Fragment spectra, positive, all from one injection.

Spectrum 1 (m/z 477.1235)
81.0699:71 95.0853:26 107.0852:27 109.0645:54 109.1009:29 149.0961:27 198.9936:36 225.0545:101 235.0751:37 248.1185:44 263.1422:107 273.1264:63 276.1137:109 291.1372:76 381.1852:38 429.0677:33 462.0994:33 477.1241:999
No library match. Candidate ion formulas, none certain: C26H23Cl2N4O+ (score 0.16, explains 92%). Fragments with one fitting formula: 149.0961 C10H13O+, 109.1009 C8H13+, 109.0645 C7H9O+, 107.0852 C8H11+, 95.0853 C7H11+, 81.0699 C6H9+. Elutes at 11.4 min.

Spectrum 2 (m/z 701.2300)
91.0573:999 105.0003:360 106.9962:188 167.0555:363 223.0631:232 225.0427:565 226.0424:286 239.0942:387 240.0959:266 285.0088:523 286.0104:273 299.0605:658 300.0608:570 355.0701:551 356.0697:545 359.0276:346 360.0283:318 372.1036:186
Likely siloxane background ion. Elutes at 12.4 min.

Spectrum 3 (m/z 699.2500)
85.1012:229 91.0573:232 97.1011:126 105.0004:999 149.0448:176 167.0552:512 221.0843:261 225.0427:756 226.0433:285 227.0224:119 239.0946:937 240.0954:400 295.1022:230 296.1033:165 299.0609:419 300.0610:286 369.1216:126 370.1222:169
Likely siloxane background ion. Elutes at 12.2 min.

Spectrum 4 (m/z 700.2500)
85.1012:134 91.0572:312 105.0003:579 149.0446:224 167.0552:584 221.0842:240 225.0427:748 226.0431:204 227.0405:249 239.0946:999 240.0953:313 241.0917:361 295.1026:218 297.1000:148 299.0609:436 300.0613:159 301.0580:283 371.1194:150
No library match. No confident formula. Fragments with one fitting formula: 149.0446 C5H9O5+, 85.1012 C6H13+. Elutes at 12.2 min.

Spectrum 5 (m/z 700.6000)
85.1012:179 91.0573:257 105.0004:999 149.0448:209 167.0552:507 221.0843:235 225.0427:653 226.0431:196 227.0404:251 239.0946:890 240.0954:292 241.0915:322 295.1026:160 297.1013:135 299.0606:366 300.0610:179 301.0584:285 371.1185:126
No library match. No confident formula. Fragments with one fitting formula: 85.1012 C6H13+. Elutes at 12.2 min.

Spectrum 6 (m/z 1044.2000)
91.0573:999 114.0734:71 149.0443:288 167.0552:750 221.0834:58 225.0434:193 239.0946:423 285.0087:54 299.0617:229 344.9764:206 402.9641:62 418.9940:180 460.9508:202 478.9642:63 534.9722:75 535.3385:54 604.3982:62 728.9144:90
Likely siloxane background ion. Elutes at 11.7 min.

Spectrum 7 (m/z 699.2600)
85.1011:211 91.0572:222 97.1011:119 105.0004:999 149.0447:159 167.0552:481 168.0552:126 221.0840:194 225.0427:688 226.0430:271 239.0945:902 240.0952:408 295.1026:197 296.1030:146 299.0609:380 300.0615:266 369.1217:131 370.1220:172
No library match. No confident formula. Fragments with one fitting formula: 168.0552 C10H6N3+, 97.1011 C7H13+, 85.1011 C6H13+. Elutes at 12.3 min.

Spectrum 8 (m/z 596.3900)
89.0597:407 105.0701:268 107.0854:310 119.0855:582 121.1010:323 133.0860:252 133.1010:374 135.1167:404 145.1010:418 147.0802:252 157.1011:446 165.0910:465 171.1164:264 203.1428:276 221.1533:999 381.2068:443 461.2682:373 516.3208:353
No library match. Candidate ion formulas, none certain: C29H59NO9P+ (score 0.13, explains 90%). Fragments with one fitting formula: 171.1164 C13H15+, 165.0910 C10H13O2+, 157.1011 C12H13+, 135.1167 C10H15+, 119.0855 C9H11+, 107.0854 C8H11+, 105.0701 C8H9+, 89.0597 C4H9O2+. Elutes at 11.9 min.

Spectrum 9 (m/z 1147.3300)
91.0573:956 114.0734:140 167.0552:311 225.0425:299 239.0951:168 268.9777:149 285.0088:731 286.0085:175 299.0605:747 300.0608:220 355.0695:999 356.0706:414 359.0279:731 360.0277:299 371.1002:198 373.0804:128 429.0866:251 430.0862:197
Likely siloxane background ion. Elutes at 12.3 min.

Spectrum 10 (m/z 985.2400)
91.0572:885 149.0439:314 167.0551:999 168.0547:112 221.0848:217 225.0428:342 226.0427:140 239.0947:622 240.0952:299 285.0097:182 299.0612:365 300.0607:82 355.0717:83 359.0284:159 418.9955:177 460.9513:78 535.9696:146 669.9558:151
Likely siloxane background ion. Elutes at 12.5 min.

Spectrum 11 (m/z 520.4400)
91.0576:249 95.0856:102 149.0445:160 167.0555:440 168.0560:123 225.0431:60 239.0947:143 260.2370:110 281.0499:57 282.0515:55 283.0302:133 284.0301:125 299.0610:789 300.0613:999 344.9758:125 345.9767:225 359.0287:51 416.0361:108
Likely siloxane background ion. Elutes at 12.0 min.

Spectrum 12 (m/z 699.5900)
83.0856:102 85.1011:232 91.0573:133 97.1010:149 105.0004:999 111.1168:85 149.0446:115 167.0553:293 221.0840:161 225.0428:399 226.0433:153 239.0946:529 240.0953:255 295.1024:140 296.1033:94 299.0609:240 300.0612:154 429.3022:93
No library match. No confident formula. Fragments with one fitting formula: 149.0446 C5H9O5+, 111.1168 C8H15+, 97.1010 C7H13+, 85.1011 C6H13+, 83.0856 C6H11+. Elutes at 12.2 min.

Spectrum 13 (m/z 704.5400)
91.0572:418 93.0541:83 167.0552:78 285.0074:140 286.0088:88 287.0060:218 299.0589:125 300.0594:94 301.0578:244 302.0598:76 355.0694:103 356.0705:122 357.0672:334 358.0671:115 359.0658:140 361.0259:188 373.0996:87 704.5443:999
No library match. No confident formula. Fragments with one fitting formula: 93.0541 C3H9O3+. Elutes at 12.7 min.

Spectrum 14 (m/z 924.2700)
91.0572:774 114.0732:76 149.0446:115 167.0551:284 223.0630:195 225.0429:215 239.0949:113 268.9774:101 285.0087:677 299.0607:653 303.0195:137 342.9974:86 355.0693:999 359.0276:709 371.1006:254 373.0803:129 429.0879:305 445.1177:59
Likely siloxane background ion. Elutes at 13.0 min.

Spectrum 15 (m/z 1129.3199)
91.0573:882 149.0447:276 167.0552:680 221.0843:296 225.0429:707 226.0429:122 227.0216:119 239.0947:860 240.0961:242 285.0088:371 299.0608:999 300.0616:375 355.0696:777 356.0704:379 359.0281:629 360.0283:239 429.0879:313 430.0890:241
Likely siloxane background ion. Elutes at 11.6 min.

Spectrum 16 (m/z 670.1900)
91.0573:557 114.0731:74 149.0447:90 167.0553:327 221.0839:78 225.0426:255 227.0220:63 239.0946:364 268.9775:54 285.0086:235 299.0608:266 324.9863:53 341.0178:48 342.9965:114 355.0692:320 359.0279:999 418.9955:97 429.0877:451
Likely siloxane background ion. Elutes at 11.9 min.

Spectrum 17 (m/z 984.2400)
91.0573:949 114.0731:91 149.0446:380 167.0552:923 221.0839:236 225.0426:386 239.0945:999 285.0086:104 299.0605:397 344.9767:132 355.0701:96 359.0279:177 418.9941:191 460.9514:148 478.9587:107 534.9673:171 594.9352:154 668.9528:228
Likely siloxane background ion. Elutes at 12.4 min.

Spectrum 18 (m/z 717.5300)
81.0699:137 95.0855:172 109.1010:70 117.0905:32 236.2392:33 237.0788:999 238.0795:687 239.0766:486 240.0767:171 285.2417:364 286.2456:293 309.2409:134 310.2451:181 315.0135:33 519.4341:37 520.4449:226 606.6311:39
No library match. No confident formula. Fragments with one fitting formula: 109.1010 C8H13+, 95.0855 C7H11+, 81.0699 C6H9+. Elutes at 12.7 min.

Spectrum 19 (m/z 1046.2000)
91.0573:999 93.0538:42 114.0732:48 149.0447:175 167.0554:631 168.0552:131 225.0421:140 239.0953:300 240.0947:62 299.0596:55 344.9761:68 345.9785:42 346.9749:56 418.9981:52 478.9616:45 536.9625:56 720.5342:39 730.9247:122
Likely siloxane background ion. Elutes at 11.7 min.
